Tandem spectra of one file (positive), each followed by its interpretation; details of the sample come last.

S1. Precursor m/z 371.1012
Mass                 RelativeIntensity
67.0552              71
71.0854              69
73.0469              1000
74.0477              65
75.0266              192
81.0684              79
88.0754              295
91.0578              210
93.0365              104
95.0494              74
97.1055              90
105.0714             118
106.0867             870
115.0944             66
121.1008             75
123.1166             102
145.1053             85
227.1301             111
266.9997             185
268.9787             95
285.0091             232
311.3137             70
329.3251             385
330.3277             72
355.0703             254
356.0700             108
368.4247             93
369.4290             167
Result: Low-mass fragments fit 123.1166 C9H15+, 121.1008 C9H13+, 106.0867 C4H12NO2+, 95.0494 C6H7O+, 88.0754 C4H10NO+, 71.0854 C5H11+. Retention 13.0 min.

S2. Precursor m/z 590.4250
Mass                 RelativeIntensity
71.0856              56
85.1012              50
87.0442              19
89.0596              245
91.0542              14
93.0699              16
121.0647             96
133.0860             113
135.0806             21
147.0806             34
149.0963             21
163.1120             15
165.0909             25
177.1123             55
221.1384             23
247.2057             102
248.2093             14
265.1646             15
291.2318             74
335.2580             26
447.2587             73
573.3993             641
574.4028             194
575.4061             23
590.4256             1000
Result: Tentatively CCCCCCCCCc1ccc(OCCOCCOCCOCCOCCOCCOCCOCCO)cc1 or a related isomer (C31H56O9, [M+NH4]+). Estimated probability 0.51. Retention 12.1 min.
Peak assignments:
- 71.0856 = C5H11+
- 85.1012 = C6H13+
- 121.0647 = C8H9O+
- 147.0806 = C10H11O+
- 247.2057 = C17H27O+
- 291.2318 = C19H31O2+
- 447.2587 = C22H39O9+
- 573.3993 = C31H57O9+
- 590.4256 = C31H60NO9+ precursor
Structure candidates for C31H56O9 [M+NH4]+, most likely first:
- CCCCCCC(C)(C)c1ccc(OCCOCCOCCOCCOCCOCCOCCOCCO)cc1, p=0.19
- CCCCCCCCCc1ccc(OCCOCCOCCOCCOCCOCCOCCOCCO)cc1, p=0.18
- none of these, p=0.63

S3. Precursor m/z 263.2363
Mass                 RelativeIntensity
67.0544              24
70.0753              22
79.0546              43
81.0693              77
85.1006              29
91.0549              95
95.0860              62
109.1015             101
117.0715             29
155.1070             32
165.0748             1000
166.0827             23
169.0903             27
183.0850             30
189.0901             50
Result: Low-mass fragments fit 109.1015 C8H13+, 95.0860 C7H11+, 91.0549 C7H7+, 81.0693 C6H9+. Retention 13.1 min.

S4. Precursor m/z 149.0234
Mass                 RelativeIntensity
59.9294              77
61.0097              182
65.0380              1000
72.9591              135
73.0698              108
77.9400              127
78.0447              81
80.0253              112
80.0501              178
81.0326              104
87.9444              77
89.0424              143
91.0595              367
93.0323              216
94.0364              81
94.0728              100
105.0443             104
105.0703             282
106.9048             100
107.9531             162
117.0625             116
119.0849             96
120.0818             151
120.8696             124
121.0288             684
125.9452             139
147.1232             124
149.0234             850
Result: Precursor loses CO to 121.0288. Retention 12.7 min.

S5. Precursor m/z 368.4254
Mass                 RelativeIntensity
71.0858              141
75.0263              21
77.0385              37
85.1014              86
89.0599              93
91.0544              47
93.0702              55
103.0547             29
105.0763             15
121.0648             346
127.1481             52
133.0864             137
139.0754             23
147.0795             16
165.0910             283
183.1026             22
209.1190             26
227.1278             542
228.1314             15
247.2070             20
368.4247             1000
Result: Low-mass fragments fit 133.0864 C6H13O3+, 127.1481 C9H19+, 121.0648 C8H9O+, 103.0547 C8H7+, 93.0702 C7H9+, 91.0544 C7H7+, 89.0599 C4H9O2+, 85.1014 C6H13+, 77.0385 C6H5+, 71.0858 C5H11+. Possible markers: 133.0864 (polyethylene glycol unit), 89.0599 (polyethylene glycol unit). Retention 12.3 min.

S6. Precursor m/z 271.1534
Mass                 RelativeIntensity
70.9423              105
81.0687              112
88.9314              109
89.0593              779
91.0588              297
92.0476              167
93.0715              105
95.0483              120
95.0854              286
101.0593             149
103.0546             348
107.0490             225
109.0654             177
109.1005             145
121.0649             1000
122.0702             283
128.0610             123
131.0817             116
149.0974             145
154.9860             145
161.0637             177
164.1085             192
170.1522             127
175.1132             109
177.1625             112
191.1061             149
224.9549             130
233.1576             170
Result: C14H23O5+; most likely C14H22O5 as [M+H]+. No structure assigned. Estimated probability 0.81. Retention 12.2 min.
Peak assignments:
- 89.0593 = C4H9O2+
- 95.0483 = C6H7O+
- 95.0854 = C7H11+
- 101.0593 = C5H9O2+
- 103.0546 = C8H7+
- 107.0490 = C7H7O+
- 109.0654 = C7H9O+
- 109.1005 = C8H13+
- 121.0649 = C8H9O+
- 191.1061 = C12H15O2+
Structure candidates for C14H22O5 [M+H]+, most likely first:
- 2-[2-[2-(2-phenoxyethoxy)ethoxy]ethoxy]ethanol, OCCOCCOCCOCCOc1ccccc1, p=0.42
- none of these, p=0.58

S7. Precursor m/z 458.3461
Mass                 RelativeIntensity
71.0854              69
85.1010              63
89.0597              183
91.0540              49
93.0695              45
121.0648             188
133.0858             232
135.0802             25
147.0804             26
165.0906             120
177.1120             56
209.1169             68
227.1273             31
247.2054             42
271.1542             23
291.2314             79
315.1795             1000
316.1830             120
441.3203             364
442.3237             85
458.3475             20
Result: Tentatively CCCCCCCCCc1ccc(OCCOCCOCCOCCOCCO)cc1 or a related isomer (C25H44O6, [M+NH4]+). Likely class: Benzene and substituted derivatives. Estimated probability 0.51. Retention 12.2 min.
Peak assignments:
- 71.0854 = C5H11+
- 85.1010 = C6H13+
- 91.0540 = C7H7+
- 93.0695 = C7H9+
- 121.0648 = C8H9O+
- 165.0906 = C10H13O2+
- 209.1169 = C12H17O3+
- 247.2054 = C17H27O+
- 315.1795 = C16H27O6+
- 441.3203 = C25H45O6+
- 458.3475 = C25H48NO6+ precursor
Structure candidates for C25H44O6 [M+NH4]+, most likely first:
- CCCCCCC(C)(C)c1ccc(OCCOCCOCCOCCOCCO)cc1, p=0.28
- CCCCCCCCCc1ccc(OCCOCCOCCOCCOCCO)cc1, p=0.14
- none of these, p=0.58

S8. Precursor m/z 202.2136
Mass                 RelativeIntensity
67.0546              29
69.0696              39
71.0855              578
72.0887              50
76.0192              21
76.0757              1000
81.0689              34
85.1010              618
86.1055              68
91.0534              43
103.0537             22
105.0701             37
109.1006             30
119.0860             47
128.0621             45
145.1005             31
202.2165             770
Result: C12H28NO+; most likely C12H27NO as [M+H]+. No structure assigned. Estimated probability 0.87. Retention 12.6 min.
Peak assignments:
- 71.0855 = C5H11+
- 76.0757 = C3H10NO+
- 85.1010 = C6H13+
- 202.2165 = C12H28NO+ precursor

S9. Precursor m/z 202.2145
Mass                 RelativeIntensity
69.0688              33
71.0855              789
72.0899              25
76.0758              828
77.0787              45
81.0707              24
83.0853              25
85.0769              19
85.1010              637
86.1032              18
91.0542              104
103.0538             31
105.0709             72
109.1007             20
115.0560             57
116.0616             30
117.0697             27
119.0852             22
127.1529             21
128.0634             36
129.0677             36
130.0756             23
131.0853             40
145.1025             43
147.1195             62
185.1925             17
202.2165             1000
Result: C12H28NO+; most likely C12H27NO as [M+H]+. No structure assigned. Estimated probability 0.87. Retention 13.2 min.
Peak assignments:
- 71.0855 = C5H11+
- 76.0758 = C3H10NO+
- 85.1010 = C6H13+
- 202.2165 = C12H28NO+ precursor

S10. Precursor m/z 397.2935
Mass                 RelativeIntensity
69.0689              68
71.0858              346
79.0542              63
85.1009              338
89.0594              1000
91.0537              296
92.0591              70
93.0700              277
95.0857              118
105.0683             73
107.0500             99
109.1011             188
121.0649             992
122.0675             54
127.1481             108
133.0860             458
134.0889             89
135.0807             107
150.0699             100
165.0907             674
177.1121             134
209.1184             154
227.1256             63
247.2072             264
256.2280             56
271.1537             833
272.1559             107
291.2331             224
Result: Tentatively nonoxynol 4, CCCCCCCCCc1ccc(OCCOCCOCCOCCO)cc1 or a related isomer (C23H40O5, [M+H]+). Estimated probability 0.51. Retention 12.2 min.
Peak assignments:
- 69.0689 = C5H9+
- 71.0858 = C5H11+
- 79.0542 = C6H7+
- 85.1009 = C6H13+
- 91.0537 = C7H7+
- 93.0700 = C7H9+
- 95.0857 = C7H11+
- 107.0500 = C7H7O+
- 109.1011 = C8H13+
- 121.0649 = C8H9O+
- 127.1481 = C9H19+
- 135.0807 = C9H11O+
- 165.0907 = C10H13O2+
- 271.1537 = C14H23O5+
- 291.2331 = C19H31O2+
Structure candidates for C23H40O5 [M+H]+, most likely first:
- CCCCCCC(C)(C)c1ccc(OCCOCCOCCOCCO)cc1, p=0.25
- nonoxynol 4, CCCCCCCCCc1ccc(OCCOCCOCCOCCO)cc1, p=0.19
- none of these, p=0.56

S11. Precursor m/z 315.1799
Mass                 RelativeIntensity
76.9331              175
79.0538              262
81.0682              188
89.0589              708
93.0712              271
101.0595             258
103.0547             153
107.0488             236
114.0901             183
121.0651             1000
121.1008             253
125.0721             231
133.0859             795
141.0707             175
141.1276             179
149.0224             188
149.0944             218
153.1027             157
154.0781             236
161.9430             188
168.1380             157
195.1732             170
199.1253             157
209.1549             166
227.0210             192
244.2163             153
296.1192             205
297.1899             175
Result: Ion formula probably C16H27O6+. Retention 12.2 min.

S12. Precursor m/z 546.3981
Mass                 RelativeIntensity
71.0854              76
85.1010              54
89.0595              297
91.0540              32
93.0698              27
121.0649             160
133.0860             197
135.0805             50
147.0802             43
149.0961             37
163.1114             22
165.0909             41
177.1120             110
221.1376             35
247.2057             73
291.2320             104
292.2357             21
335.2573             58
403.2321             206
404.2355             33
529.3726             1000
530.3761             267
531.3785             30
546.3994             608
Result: Tentatively CCCCCCCCCc1ccc(OCCOCCOCCOCCOCCOCCOCCO)cc1 or a related isomer (C29H52O8, [M+NH4]+). Estimated probability 0.52. Retention 12.2 min.
Peak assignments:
- 71.0854 = C5H11+
- 85.1010 = C6H13+
- 121.0649 = C8H9O+
- 135.0805 = C9H11O+
- 147.0802 = C10H11O+
- 165.0909 = C10H13O2+
- 247.2057 = C17H27O+
- 291.2320 = C19H31O2+
- 403.2321 = C20H35O8+
- 529.3726 = C29H53O8+
- 546.3994 = C29H56NO8+ precursor
Structure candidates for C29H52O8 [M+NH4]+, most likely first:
- CCCCCCC(C)(C)c1ccc(OCCOCCOCCOCCOCCOCCOCCO)cc1, p=0.21
- CCCCCCCCCc1ccc(OCCOCCOCCOCCOCCOCCOCCO)cc1, p=0.12
- none of these, p=0.67

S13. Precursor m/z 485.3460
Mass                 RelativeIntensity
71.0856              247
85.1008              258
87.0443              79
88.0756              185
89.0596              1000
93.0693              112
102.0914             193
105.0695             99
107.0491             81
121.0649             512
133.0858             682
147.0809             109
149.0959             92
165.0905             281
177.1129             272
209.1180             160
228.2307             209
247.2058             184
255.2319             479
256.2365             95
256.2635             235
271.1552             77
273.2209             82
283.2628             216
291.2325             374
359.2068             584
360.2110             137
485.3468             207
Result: Tentatively CCCCCCCCCc1ccc(OCCOCCOCCOCCOCCOCCO)cc1 or a related isomer (C27H48O7, [M+H]+). Likely class: Benzene and substituted derivatives. Estimated probability 0.50. Retention 12.3 min.
Peak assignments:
- 71.0856 = C5H11+
- 85.1008 = C6H13+
- 87.0443 = C4H7O2+
- 93.0693 = C7H9+
- 105.0695 = C8H9+
- 107.0491 = C7H7O+
- 121.0649 = C8H9O+
- 147.0809 = C10H11O+
- 149.0959 = C10H13O+
- 165.0905 = C10H13O2+
- 209.1180 = C12H17O3+
- 247.2058 = C17H27O+
- 255.2319 = C16H31O2+
- 271.1552 = C14H23O5+
- 283.2628 = C18H35O2+
- 291.2325 = C19H31O2+
- 359.2068 = C18H31O7+
- 485.3468 = C27H49O7+ precursor
Structure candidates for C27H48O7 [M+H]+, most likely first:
- CCCCCCCCCc1ccc(OCCOCCOCCOCCOCCOCCO)cc1, p=0.11
- CCCCCCC(C)(C)c1ccc(OCCOCCOCCOCCOCCOCCO)cc1, p=0.11
- none of these, p=0.78

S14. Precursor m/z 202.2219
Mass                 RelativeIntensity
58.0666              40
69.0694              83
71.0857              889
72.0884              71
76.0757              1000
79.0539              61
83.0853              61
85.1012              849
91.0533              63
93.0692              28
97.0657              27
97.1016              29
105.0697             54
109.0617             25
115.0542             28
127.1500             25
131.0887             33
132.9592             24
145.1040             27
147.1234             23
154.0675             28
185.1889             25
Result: Unknown. Retention 12.7 min.

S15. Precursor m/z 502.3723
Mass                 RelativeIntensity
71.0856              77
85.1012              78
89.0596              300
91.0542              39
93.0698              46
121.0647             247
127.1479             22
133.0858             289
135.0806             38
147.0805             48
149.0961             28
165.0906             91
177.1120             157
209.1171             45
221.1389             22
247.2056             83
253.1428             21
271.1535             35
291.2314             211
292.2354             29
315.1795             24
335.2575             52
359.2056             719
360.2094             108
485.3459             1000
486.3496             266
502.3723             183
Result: Tentatively CCCCCCCCCc1ccc(OCCOCCOCCOCCOCCOCCO)cc1 or a related isomer (C27H48O7, [M+NH4]+). Likely class: Benzene and substituted derivatives. Estimated probability 0.51. Retention 12.2 min.
Peak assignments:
- 71.0856 = C5H11+
- 85.1012 = C6H13+
- 93.0698 = C7H9+
- 121.0647 = C8H9O+
- 147.0805 = C10H11O+
- 165.0906 = C10H13O2+
- 209.1171 = C12H17O3+
- 247.2056 = C17H27O+
- 359.2056 = C18H31O7+
- 485.3459 = C27H49O7+
- 502.3723 = C27H52NO7+ precursor
Structure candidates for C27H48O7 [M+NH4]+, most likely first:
- CCCCCCC(C)(C)c1ccc(OCCOCCOCCOCCOCCOCCO)cc1, p=0.21
- CCCCCCCCCc1ccc(OCCOCCOCCOCCOCCOCCO)cc1, p=0.14
- none of these, p=0.65

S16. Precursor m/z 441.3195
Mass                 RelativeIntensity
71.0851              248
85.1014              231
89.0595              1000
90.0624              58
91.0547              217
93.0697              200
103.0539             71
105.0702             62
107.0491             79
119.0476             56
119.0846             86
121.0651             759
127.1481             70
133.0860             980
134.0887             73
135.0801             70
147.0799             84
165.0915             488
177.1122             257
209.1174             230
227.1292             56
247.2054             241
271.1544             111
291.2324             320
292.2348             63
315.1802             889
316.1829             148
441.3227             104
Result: Tentatively CCCCCCCCCc1ccc(OCCOCCOCCOCCOCCO)cc1 or a related isomer (C25H44O6, [M+H]+). Likely class: Benzene and substituted derivatives. Estimated probability 0.51. Retention 12.2 min.
Peak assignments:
- 71.0851 = C5H11+
- 85.1014 = C6H13+
- 91.0547 = C7H7+
- 93.0697 = C7H9+
- 103.0539 = C8H7+
- 105.0702 = C8H9+
- 107.0491 = C7H7O+
- 119.0846 = C9H11+
- 121.0651 = C8H9O+
- 127.1481 = C9H19+
- 135.0801 = C9H11O+
- 147.0799 = C10H11O+
- 165.0915 = C10H13O2+
- 209.1174 = C12H17O3+
- 247.2054 = C17H27O+
- 271.1544 = C14H23O5+
- 291.2324 = C19H31O2+
- 315.1802 = C16H27O6+
- 441.3227 = C25H45O6+ precursor
Structure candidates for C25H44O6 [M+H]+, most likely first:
- CCCCCCC(C)(C)c1ccc(OCCOCCOCCOCCOCCO)cc1, p=0.23
- CCCCCCCCCc1ccc(OCCOCCOCCOCCOCCO)cc1, p=0.22
- none of these, p=0.55

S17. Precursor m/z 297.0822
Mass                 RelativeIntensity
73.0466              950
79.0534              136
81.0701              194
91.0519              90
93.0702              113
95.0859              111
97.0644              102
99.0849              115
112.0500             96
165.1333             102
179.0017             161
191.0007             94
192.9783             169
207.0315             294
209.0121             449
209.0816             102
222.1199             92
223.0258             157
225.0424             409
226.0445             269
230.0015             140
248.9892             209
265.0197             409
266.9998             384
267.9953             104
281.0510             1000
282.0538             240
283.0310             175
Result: Low-mass fragments fit 112.0500 C4H6N3O+, 95.0859 C7H11+, 93.0702 C7H9+, 81.0701 C6H9+. Retention 13.0 min.

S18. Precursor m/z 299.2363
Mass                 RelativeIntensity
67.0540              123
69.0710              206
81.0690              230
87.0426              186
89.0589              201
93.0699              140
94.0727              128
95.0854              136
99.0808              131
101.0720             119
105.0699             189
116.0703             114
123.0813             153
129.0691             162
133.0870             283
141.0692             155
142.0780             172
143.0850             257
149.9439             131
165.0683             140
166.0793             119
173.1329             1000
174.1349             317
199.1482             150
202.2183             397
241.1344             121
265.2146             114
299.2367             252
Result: Ion formula probably C21H31O+. Retention 12.2 min.

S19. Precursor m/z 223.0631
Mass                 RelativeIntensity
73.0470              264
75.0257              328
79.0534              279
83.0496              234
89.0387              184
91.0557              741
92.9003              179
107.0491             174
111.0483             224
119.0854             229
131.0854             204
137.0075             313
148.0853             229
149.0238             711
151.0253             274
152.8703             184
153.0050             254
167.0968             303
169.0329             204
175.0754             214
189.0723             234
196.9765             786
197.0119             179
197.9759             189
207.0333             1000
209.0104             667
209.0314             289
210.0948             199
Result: Precursor loses 3 H2O to 169.0329. Low-mass fragments fit 131.0854 C10H11+, 119.0854 C9H11+, 107.0491 C7H7O+, 89.0387 C7H5+, 83.0496 C5H7O+. Retention 12.9 min.

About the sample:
Organism or sample type: Talaromyces amestolkiae
Instrument: impact II
Preparation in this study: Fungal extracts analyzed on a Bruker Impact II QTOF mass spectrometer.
Material: fungal extract
Title: Set of Amazonian fungal strains part 3
